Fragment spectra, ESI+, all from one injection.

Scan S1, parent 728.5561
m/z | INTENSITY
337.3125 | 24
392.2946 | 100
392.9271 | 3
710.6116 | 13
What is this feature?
Tentative composition C41H79NO7P+. Class: Glycerophospholipids. Estimated probability 0.82. RT = 1319 s.
Assigned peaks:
392.2946 C27H38NO+

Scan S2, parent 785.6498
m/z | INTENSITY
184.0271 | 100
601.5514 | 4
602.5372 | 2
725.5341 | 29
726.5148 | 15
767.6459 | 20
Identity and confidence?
Likely formula C45H89N2O6P ([M+H]+, ion C45H90N2O6P+). Estimated probability 0.84. RT = 1313 s

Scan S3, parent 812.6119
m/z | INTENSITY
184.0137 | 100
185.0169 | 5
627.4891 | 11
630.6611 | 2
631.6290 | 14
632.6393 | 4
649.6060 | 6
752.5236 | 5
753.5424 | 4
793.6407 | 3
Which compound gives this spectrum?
Composition C46H87NO8P+; not identified further. This scan alone may not settle the call. RT = 1268 s

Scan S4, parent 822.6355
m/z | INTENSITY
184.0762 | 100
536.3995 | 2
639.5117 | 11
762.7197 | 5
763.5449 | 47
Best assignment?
Tentative composition C48H89NO7P+. This scan alone may not settle the call. RT = 1296 s

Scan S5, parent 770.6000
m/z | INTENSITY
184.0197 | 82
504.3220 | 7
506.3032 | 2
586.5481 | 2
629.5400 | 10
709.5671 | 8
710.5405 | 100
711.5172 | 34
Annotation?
Tentative composition C44H85NO7P+. This scan alone may not settle the call. Much of the strong signal is not assigned to this ion. RT = 1284 s

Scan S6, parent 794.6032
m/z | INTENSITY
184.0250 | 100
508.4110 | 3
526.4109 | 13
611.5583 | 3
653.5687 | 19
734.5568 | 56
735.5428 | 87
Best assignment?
Tentative composition C46H85NO7P+. RT = 1291 s

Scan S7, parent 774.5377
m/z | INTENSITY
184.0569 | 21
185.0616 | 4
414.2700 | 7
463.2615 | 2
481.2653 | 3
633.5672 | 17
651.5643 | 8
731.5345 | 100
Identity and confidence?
Probably LPE 38:5, C43H78NO7P, as [M+Na]+. This scan alone may not settle the call. Estimated probability 0.72. RT = 1307 s.
Assigned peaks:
184.0569 C6H11NNaO4+
651.5643 C42H76NaO3+
731.5345 C42H77NaO6P+ (loss of HNCO)

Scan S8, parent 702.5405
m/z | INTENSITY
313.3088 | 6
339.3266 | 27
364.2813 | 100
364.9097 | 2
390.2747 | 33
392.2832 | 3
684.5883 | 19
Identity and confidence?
Tentative composition C39H77NO7P+. RT = 1300 s

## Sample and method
Organism: Homo sapiens
Acquired on: LTQ Velos ETD
Study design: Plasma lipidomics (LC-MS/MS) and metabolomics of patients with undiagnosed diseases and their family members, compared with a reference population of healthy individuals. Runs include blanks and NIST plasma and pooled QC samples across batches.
Preparation in this study: Plasma extracted with MPLEx (chloroform/methanol 2:1); lipids analysed by UPLC CSH column, ESI positive mode, Velos-ETD Orbitrap with HCD/CID fragmentation.
Material: blood plasma
Clinical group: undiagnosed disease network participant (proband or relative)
Method: LC-MS/MS lipidomics, positive mode
Data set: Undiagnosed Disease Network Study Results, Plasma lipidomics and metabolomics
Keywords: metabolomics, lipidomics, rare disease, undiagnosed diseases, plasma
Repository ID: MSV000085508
